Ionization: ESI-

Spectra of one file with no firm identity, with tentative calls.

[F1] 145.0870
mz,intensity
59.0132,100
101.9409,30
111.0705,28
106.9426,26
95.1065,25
Composition C7H13O3-; not identified further. Some main peaks are unassigned, so the spectrum may be mixed.

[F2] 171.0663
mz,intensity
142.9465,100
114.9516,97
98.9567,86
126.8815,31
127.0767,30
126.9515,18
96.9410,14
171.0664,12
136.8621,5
Likely formula C8H12O4 ([M-H]-, ion C8H11O4-). Some main peaks are unassigned, so the spectrum may be mixed.

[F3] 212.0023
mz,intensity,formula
79.9571,100,
80.9648,43,HO3S-
212.0022,41,C8H6NO4S- (precursor)
132.0453,20,C8H6NO- loss of SO3
Tentatively Indoxyl sulfate, O=S(=O)(O)Oc1c[nH]c2ccccc12 (C8H7NO4S, [M-H]-). Class: Organic sulfuric acids and derivatives.
Candidates for C8H7NO4S [M-H]-, with the chance of each: 0.64 Indoxyl sulfate, O=S(=O)(O)Oc1c[nH]c2ccccc12 | 0.03 O=S(=O)(O)Oc1ccc2[nH]ccc2c1 (in silico) | 0.33 something else

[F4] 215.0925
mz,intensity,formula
125.8729,100,
215.0925,97,C10H15O5- (precursor)
197.0817,68,C10H13O4- loss of H2O
153.0920,51,C9H13O2- loss of CH2O3
143.0712,37,C7H11O3- loss of C3H4O2
135.0446,36,C8H7O2- loss of C2H8O3
59.0132,35,C2H3O2-
113.0244,32,C5H5O3-
83.0498,31,C5H7O-
155.0712,22,C8H11O3- loss of C2H4O2
69.0340,20,C4H5O-
171.1024,18,C9H15O3- loss of CO2
135.0811,16,C9H11O- loss of CH4O4
71.0134,10,C3H3O2-
61.9879,10,
125.0608,9,C7H9O2- loss of C3H6O3
81.0342,9,C5H5O-
92.0263,8,
85.0656,7,C5H9O-
93.0340,7,C6H5O-
126.8805,6,
146.0277,4,
186.8979,4,
67.9174,4,
126.9599,4,
187.0359,4,
Composition C10H15O5-; not identified further. Class: Fatty Acyls.

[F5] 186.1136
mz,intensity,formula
125.0970,100,C8H13O- loss of CH3NO2
186.1133,80,C9H16NO3- (precursor)
97.0655,8,C6H9O- loss of C3H7NO2
142.1240,4,
Tentatively 9-amino-9-oxononanoic acid, NC(=O)CCCCCCCC(=O)O (C9H17NO3, [M-H]-). Class: Fatty Acyls.
Candidates for C9H17NO3 [M-H]-, with the chance of each: 0.62 9-amino-9-oxononanoic acid, NC(=O)CCCCCCCC(=O)O | 0.04 8-amino-2-methyl-8-oxooctanoic acid, CC(CCCCCC(N)=O)C(=O)O | 0.34 something else

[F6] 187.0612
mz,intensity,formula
141.8680,100,
143.0709,50,C7H11O3- loss of CO2
81.0708,47,C6H9-
99.0812,47,C6H11O- loss of C2O4
159.8786,18,
61.9878,18,
98.9544,6,
142.9433,4,
84.9382,4,
56.9964,3,
Composition C8H11O5-; not identified further.

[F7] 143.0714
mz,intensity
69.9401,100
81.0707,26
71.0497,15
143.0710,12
Likely formula C7H12O3 ([M-H]-, ion C7H11O3-). Some main peaks are unassigned, so the spectrum may be mixed.

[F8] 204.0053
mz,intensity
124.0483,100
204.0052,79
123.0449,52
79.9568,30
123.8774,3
Mass differences fit SO3 to 124.0483.

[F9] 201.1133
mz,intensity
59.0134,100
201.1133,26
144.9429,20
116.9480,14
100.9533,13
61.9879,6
Candidate ion formulas, none certain: C10H17O4- (45% of fragment height).

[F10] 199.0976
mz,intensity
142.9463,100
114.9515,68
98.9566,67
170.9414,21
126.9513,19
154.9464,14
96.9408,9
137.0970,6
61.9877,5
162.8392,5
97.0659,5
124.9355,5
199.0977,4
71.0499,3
Best ion formula, uncertain: C10H15O4-. Some main peaks are unassigned, so the spectrum may be mixed.

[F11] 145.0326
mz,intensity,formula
74.9902,100,C2H3OS- loss of C4H6O
145.0322,90,C6H9O2S- (precursor)
103.0217,46,C4H7OS- loss of C2H2O
93.0008,44,C2H5O2S- loss of C4H4
127.0217,24,C6H7OS- loss of H2O
71.0135,15,C3H3O2- loss of C3H6S
70.0924,13,
100.9334,7,
91.0218,7,C3H7OS- loss of C3H2O
129.0013,6,C5H5O2S- loss of CH4
87.9247,4,
133.0055,4,
124.0318,4,
Best ion formula, uncertain: C6H9O2S-.

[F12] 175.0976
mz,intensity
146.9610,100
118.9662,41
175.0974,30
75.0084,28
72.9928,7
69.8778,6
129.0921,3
Not annotated.

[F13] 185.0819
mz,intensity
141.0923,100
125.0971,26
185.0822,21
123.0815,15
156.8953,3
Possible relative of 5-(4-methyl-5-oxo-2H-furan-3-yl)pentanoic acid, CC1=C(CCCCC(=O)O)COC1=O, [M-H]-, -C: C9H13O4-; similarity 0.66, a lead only. Candidate ion formulas, none certain: C9H13O4- (67% of fragment height). The first would be C9H14O4 as [M-H]-. If C9H13O4-: fragment formulas: 141.0923 C8H13O2-, 123.0815 C8H11O-. Mass differences fit CO2 to 141.0923.

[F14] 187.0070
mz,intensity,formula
107.0501,100,C7H7O- loss of SO3
187.0069,38,C7H7O4S- (precursor)
79.9571,22,
141.8681,17,
81.9530,7,
80.9650,5,HO3S-
69.0509,4,
159.8789,3,
Tentatively p-Cresol sulfate, Cc1ccc(OS(=O)(=O)O)cc1 (C7H8O4S, [M-H]-). This spectrum alone may not be enough to confirm it.
Candidates for C7H8O4S [M-H]-, with the chance of each: 0.51 p-Cresol sulfate, Cc1ccc(OS(=O)(=O)O)cc1 | 0.05 o-cresol sulfate, Cc1ccccc1OS(=O)(=O)O | 0.44 something else

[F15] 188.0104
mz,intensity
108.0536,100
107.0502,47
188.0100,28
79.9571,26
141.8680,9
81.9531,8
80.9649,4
Mass differences fit SO3 to 108.0536.

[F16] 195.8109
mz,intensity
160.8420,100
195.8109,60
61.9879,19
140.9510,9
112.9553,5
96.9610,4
Reads as inorganic or metal-containing ion.
